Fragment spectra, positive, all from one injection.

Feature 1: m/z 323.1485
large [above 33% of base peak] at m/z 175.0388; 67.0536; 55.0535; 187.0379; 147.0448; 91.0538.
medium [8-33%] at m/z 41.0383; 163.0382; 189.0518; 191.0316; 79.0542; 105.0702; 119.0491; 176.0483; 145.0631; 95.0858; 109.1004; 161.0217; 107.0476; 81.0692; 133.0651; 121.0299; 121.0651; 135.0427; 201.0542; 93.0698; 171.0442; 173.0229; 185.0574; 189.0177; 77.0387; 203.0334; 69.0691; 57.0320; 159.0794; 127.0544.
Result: Reads as metal adduct ion. tR 4.5 min.

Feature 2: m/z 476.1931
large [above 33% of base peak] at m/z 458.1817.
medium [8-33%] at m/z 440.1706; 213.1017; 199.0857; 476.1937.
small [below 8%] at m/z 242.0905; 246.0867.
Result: Likely formula C25H25N5O5 ([M+H]+, ion C25H26N5O5+). Likely class: Diazanaphthalenes. tR 4.5 min.
Fragment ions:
476.1937 = C25H26N5O5+ precursor
458.1817 = C25H24N5O4+
440.1706 = C25H22N5O3+
213.1017 = C13H13N2O+
199.0857 = C12H11N2O+
Candidates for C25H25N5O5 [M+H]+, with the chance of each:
CC1(C)NC2N(C1=O)c1ccccc1C2(O)CC1C(=O)NC(C)(O)c2nc3ccccc3c(=O)n21 (in silico) (17%)
something else (83%)

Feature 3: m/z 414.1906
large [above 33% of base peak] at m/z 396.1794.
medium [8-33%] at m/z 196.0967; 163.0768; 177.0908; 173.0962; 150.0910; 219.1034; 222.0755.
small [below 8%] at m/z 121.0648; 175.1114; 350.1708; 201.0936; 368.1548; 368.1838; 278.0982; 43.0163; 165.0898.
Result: Likely formula C23H27NO6 ([M+H]+, ion C23H28NO6+). tR 4.5 min.
Fragment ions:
396.1794 = C23H26NO5+
222.0755 = C11H12NO4+
196.0967 = C10H14NO3+
177.0908 = C11H13O2+
175.1114 = C12H15O+
173.0962 = C12H13O+
150.0910 = C9H12NO+
121.0648 = C8H9O+

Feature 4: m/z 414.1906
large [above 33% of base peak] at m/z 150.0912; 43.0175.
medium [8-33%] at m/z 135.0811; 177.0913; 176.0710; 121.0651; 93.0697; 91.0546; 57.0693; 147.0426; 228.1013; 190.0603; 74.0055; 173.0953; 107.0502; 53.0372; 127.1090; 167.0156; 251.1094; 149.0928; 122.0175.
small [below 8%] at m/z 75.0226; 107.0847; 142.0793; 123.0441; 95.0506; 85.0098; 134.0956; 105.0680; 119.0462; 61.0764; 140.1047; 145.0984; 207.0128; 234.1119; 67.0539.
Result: Ion formula probably C23H28NO6+. tR 4.5 min.
Fragment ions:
234.1119 = C13H16NO3+
228.1013 = C14H14NO2+
177.0913 = C11H13O2+
176.0710 = C10H10NO2+
173.0953 = C12H13O+
150.0912 = C9H12NO+
135.0811 = C9H11O+
134.0956 = C9H12N+
123.0441 = C7H7O2+
121.0651 = C8H9O+
107.0847 = C8H11+
93.0697 = C7H9+
91.0546 = C7H7+
67.0539 = C5H7+
57.0693 = C4H9+
43.0175 = C2H3O+

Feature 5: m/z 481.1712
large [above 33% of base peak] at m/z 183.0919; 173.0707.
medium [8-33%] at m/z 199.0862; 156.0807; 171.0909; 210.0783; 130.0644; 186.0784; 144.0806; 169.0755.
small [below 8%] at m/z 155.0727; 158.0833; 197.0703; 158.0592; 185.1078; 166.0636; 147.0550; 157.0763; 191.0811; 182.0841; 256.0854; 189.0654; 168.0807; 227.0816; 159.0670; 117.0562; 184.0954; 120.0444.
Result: Probably not a sample metabolite as such: calcium adduct ion, CaC14H36N3O10Cl+. tR 4.5 min.

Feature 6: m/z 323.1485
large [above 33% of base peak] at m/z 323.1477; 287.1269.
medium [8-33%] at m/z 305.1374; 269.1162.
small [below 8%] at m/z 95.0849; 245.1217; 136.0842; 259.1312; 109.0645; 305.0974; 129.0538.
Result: Likely formula C17H22O6 ([M+H]+, ion C17H23O6+). tR 4.5 min.
Fragment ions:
323.1477 = C17H23O6+ precursor
305.1374 = C17H21O5+
287.1269 = C17H19O4+
269.1162 = C17H17O3+
95.0849 = C7H11+

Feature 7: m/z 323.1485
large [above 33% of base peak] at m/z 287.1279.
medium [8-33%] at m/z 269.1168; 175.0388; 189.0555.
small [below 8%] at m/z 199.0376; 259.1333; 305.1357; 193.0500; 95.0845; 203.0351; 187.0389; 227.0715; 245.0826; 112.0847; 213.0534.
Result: Likely formula C17H22O6 ([M+H]+, ion C17H23O6+). This scan alone may not settle the call. tR 4.5 min.
Fragment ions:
287.1279 = C17H19O4+
269.1168 = C17H17O3+
259.1333 = C16H19O3+
193.0500 = C10H9O4+
175.0388 = C10H7O3+
95.0845 = C7H11+

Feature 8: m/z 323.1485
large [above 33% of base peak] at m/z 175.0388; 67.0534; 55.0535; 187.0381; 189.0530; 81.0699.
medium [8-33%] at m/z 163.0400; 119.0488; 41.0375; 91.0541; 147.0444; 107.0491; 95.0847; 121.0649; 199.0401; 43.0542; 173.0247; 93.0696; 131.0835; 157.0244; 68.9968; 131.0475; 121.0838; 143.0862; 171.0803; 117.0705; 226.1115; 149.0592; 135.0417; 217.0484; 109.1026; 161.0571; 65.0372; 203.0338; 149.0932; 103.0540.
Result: Reads as metal adduct ion. tR 4.5 min.

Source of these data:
Organism or sample type: Penicillium atrosanguineum
MS platform: 6545 Q-TOF LC/MS
Study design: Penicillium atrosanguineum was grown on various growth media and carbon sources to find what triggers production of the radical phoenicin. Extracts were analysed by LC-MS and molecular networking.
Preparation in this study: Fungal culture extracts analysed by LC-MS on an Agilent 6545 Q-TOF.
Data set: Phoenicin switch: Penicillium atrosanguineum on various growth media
